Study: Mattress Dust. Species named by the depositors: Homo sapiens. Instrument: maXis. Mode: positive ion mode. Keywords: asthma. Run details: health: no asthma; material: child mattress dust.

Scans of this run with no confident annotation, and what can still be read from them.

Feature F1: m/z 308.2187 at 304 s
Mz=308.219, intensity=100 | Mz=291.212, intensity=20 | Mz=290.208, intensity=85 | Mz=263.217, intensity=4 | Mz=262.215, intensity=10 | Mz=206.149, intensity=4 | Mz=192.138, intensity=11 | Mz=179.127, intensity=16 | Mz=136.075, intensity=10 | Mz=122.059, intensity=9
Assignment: Ion formula probably C18H30NO3+. A better scan would help confirm this.

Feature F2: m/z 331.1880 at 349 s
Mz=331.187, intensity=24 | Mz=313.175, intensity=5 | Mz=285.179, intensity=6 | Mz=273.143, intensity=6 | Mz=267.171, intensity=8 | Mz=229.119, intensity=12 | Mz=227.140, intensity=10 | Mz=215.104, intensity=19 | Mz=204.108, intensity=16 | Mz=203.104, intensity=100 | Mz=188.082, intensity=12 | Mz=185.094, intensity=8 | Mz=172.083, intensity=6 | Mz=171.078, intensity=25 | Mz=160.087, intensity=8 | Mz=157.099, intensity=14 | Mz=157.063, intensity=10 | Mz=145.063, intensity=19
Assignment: Ranked ion formulas (unconfirmed): C15H27N2O6+ (100% of fragment height); C18H28NaO4+ (91% of fragment height).

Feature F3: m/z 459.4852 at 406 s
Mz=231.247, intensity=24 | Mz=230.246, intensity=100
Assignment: Ion formula probably C28H63N2O2+.
Annotated peaks: 230.246 = C14H32NO+

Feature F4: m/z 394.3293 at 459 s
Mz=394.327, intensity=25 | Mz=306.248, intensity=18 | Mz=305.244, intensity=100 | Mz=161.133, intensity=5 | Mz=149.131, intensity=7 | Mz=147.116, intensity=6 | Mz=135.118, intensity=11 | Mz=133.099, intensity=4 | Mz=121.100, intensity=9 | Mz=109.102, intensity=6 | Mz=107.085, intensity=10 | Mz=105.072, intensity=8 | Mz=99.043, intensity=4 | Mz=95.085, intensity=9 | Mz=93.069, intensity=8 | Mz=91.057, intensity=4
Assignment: Ion formula probably C22H45NNaO3+. This ion alone may not settle the call.
Annotated peaks: 394.327 = C22H45NNaO3+ precursor | 305.244 = C18H34NaO2+ loss of C4H11NO | 161.133 = C12H17+ | 135.118 = C10H15+ | 109.102 = C8H13+

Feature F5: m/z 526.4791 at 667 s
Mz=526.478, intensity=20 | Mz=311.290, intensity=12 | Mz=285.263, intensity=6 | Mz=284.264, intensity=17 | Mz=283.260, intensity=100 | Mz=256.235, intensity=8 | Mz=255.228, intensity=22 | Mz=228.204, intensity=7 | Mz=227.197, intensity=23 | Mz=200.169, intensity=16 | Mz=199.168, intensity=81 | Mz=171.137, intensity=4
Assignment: Ion formula probably C32H64NO4+.
Annotated peaks: 526.478 = C32H64NO4+ precursor | 283.260 = C18H35O2+ | 199.168 = C12H23O2+ | 171.137 = C10H19O2+

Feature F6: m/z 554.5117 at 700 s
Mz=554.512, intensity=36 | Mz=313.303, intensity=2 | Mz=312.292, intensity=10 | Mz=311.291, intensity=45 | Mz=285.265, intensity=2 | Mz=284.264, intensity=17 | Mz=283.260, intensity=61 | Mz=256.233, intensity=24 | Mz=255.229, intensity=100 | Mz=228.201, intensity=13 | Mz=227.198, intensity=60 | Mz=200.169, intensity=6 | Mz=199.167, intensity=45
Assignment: [M+NH4]+ of C34H64O4; a weak lead is FAHFA 34:1, CCCCCCC=CCCCCCCCC(=O)OC(CCCCCCCCC)CCCCCCCC(=O)O or something close to it.
Annotated peaks: 554.512 = C34H68NO4+ precursor | 311.291 = C20H39O2+ | 283.260 = C18H35O2+ | 255.229 = C16H31O2+ | 227.198 = C14H27O2+ | 199.167 = C12H23O2+
